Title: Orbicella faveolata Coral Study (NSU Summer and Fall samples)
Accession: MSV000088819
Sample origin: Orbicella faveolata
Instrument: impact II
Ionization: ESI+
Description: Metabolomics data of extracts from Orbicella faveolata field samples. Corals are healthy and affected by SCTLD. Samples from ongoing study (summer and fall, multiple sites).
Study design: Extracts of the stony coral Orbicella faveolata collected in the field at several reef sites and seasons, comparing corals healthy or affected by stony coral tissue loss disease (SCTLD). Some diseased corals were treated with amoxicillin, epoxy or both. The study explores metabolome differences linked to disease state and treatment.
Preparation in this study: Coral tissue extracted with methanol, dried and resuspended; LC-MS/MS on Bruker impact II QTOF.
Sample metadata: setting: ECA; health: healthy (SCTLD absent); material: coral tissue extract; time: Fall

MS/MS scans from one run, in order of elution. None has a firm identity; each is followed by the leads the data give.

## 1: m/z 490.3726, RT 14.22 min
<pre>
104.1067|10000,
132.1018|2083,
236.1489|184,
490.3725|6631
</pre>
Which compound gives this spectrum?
[M+H]+ of C26H51NO7; probably LDGCC 16:0, CCCCCCCCCCCCCCCC(=O)OCC(O)COC(OCC[N+](C)(C)C)C(=O)[O-] or a near isomer. (p = 0.81).
Possible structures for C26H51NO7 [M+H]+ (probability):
LDGCC 16:0, CCCCCCCCCCCCCCCC(=O)OCC(O)COC(OCC[N+](C)(C)C)C(=O)[O-]: 0.81
none of these: 0.19

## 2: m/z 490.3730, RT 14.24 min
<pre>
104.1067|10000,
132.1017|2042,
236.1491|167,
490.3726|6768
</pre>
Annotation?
[M+H]+ of C26H51NO7; probably LDGCC 16:0, CCCCCCCCCCCCCCCC(=O)OCC(O)COC(OCC[N+](C)(C)C)C(=O)[O-] or a near isomer. (p = 0.81).
Possible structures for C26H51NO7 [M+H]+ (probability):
LDGCC 16:0, CCCCCCCCCCCCCCCC(=O)OCC(O)COC(OCC[N+](C)(C)C)C(=O)[O-]: 0.81
none of these: 0.19

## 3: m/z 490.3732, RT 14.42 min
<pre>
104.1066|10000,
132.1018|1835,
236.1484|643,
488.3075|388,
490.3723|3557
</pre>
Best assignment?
[M+H]+ of C26H51NO7; probably LDGCC 16:0, CCCCCCCCCCCCCCCC(=O)OCC(O)COC(OCC[N+](C)(C)C)C(=O)[O-] or a near isomer. (p = 0.81).
Possible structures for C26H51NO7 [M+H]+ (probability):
LDGCC 16:0, CCCCCCCCCCCCCCCC(=O)OCC(O)COC(OCC[N+](C)(C)C)C(=O)[O-]: 0.81
none of these: 0.19

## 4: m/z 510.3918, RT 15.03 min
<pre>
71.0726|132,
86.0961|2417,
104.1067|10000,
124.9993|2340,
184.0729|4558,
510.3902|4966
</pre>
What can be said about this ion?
Probably LPC O-18:0, C26H56NO6P, as [M+H]+. (p = 0.77)

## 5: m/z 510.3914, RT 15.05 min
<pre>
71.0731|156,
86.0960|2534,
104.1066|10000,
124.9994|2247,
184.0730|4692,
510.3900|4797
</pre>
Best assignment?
Probably LPC O-18:0, C26H56NO6P, as [M+H]+. (p = 0.77)

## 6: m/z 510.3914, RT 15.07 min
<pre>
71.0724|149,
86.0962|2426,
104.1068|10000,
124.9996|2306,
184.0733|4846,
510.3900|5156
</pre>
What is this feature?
Probably LPC O-18:0, C26H56NO6P, as [M+H]+. (p = 0.77)

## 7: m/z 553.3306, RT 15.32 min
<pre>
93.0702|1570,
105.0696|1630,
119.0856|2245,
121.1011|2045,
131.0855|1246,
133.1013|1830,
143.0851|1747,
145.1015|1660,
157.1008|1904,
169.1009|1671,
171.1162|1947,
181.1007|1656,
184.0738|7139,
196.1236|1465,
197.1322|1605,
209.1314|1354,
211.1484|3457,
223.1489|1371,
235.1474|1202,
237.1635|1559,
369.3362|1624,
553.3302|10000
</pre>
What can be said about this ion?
Small ions: 171.1162 C13H15+, 157.1008 C12H13+, 133.1013 C10H13+, 121.1011 C9H13+, 119.0856 C9H11+.

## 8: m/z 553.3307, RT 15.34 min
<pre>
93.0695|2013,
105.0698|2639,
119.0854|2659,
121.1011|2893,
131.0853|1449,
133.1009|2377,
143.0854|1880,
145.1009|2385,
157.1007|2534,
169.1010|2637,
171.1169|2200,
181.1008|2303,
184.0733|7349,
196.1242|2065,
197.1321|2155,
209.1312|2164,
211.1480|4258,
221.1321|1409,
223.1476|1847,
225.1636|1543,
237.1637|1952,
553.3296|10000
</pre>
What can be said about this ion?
Small ions: 169.1010 C13H13+, 157.1007 C12H13+, 121.1011 C9H13+, 119.0854 C9H11+, 105.0698 C8H9+.

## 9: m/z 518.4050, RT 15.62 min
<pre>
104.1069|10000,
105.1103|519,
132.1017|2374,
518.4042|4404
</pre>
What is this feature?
[M+H]+ of C28H55NO7; a weak lead is LDGCC 18:0, CCCCCCCCCCCCCCCCCC(=O)OCC(O)COC(OCC[N+](C)(C)C)C(=O)[O-] or something close to it. (p = 0.63).
Possible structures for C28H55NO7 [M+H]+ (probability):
LDGCC 18:0, CCCCCCCCCCCCCCCCCC(=O)OCC(O)COC(OCC[N+](C)(C)C)C(=O)[O-]: 0.63
none of these: 0.37

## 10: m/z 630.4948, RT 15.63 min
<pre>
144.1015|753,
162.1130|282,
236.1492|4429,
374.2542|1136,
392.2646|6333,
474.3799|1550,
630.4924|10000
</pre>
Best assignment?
Tentative composition C35H68NO8+.

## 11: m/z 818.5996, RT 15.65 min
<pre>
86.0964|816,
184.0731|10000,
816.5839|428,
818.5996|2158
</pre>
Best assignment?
A weak lead: PC O-40:7, C48H84NO7P, [M+H]+. (p = 0.53)

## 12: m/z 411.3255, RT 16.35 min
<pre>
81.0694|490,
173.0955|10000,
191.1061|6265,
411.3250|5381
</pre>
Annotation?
Tentative composition C28H43O2+. (p = 0.89).
Possible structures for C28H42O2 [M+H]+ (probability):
(6alpha,22E)-6-Hydroxy-4,7,22-ergostatrien-3-one, CC(C)C(C)C=CC(C)C1CCC2C3=CC(O)C4=CC(=O)CCC4(C)C3CCC21C: 0.33
CC(C)C(C)C=CC(C)C1CCC2C3=CC(=O)C4(O)CC=CCC4(C)C3CCC21C: 0.09
CC(C)=C(C)CCC(C)C1CCC2C3C4OC4C4=CC(=O)CCC4(C)C3CCC12C: 0.08
none of these: 0.50

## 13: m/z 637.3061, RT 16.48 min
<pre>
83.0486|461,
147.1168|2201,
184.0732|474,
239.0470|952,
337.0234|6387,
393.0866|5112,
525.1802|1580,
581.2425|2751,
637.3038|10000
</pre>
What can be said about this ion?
Precursor loses C4H8 to 581.2425. [M+H]+ of C33H50O8P2; best candidate, uncertain: CC(C)(C)c1ccc(OP2(=O)OCC3(CO2)COP(=O)(Oc2ccc(C(C)(C)C)cc2C(C)(C)C)OC3)c(C(C)(C)C)c1. (p = 0.63).
Possible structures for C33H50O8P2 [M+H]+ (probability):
CC(C)(C)c1ccc(OP2(=O)OCC3(CO2)COP(=O)(Oc2ccc(C(C)(C)C)cc2C(C)(C)C)OC3)c(C(C)(C)C)c1: 0.63
none of these: 0.37

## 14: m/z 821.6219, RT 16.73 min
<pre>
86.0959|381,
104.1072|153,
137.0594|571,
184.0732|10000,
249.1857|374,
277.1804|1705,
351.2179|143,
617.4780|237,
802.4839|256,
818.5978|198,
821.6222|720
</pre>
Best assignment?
Probably PC O-40:6, C48H86NO7P, as [M+H]+. What was isolated is the M+1 isotope of that ion. (p = 0.82)

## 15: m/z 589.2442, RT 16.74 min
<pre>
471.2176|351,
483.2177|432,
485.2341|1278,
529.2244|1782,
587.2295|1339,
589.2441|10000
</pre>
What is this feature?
Precursor loses C2H4O2 to 529.2244. Tentative composition C35H33N4O5+.

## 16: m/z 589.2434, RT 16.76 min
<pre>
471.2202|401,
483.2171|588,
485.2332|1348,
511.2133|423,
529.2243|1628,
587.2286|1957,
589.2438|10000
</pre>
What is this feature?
Precursor loses C2H4O2 to 529.2243. Tentative composition C35H33N4O5+.

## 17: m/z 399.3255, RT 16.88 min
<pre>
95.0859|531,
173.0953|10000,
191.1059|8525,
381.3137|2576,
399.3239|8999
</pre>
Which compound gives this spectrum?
Ion C27H43O2+, likely [M+H]+ of C27H42O2; structure open. Likely class: Steroids and steroid derivatives. (p = 0.89).
Possible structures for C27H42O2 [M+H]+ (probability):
CC(C)CCCC(C)C1CCC2C3=C(CCC21C)C1(C)CCC(O)CC1=CC3=O: 0.44
CC1=C(C=CC2=CCCC3(C)C2CCC3C(C)CCCC(C)C)CC(O)CC1=O: 0.06
none of these: 0.50

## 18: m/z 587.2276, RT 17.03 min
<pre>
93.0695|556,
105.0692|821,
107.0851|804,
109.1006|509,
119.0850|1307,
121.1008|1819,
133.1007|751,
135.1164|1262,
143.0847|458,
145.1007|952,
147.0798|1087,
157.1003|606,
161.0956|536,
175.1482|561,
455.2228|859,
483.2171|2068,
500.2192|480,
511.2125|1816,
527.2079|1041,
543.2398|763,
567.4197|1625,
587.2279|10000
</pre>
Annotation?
Precursor loses CO2 to 543.2398, C2H4O2 to 527.2079. Tentative composition C35H31N4O5+. A better scan would help confirm this. (p = 0.69).
Possible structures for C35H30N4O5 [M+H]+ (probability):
C=CC1=C(C)c2cc3[nH]c(c(C=CC(=O)O)c3C)c3c4nc(cc5[nH]c(cc1n2)c(C)c5C=C)C(C)=C4C(=O)C3C(=O)OC: 0.27
none of these: 0.73

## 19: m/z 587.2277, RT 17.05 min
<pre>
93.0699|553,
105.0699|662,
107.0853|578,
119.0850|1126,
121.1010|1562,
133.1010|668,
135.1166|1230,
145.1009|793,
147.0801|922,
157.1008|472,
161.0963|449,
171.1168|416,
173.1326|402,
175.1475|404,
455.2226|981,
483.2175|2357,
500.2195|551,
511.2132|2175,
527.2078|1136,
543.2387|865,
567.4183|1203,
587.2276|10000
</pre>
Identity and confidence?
Precursor loses CO2 to 543.2387, C2H4O2 to 527.2078. Tentative composition C35H31N4O5+. A better scan would help confirm this. (p = 0.69).
Possible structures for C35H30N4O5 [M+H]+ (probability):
C=CC1=C(C)c2cc3[nH]c(c(C=CC(=O)O)c3C)c3c4nc(cc5[nH]c(cc1n2)c(C)c5C=C)C(C)=C4C(=O)C3C(=O)OC: 0.27
none of these: 0.73

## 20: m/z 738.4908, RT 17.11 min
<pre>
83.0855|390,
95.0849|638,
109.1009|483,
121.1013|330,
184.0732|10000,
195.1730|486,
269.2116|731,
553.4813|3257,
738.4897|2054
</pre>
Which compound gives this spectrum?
Small ions: 95.0849 C7H11+. Tentative formulas, best first: C44H68NO8+ 0.46; C37H73NO11P+ 0.23.

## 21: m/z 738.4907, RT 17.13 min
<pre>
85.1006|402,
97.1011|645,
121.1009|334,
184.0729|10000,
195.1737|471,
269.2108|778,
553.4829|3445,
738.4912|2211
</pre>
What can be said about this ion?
Small ions: 97.1011 C7H13+. Tentative formulas, best first: C44H68NO8+ 0.37; C37H73NO11P+ 0.23.

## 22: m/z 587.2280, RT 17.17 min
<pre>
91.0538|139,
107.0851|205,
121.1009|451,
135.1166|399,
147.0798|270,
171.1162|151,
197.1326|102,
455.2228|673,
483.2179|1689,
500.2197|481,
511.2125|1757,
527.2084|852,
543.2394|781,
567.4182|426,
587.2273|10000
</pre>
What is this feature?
Precursor loses CO2 to 543.2394, C2H4O2 to 527.2084. Tentative composition C35H31N4O5+. A better scan would help confirm this. (p = 0.73).
Possible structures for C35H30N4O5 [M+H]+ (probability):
C=CC1=C(C)c2cc3[nH]c(c(C=CC(=O)O)c3C)c3c4nc(cc5[nH]c(cc1n2)c(C)c5C=C)C(C)=C4C(=O)C3C(=O)OC: 0.27
none of these: 0.73
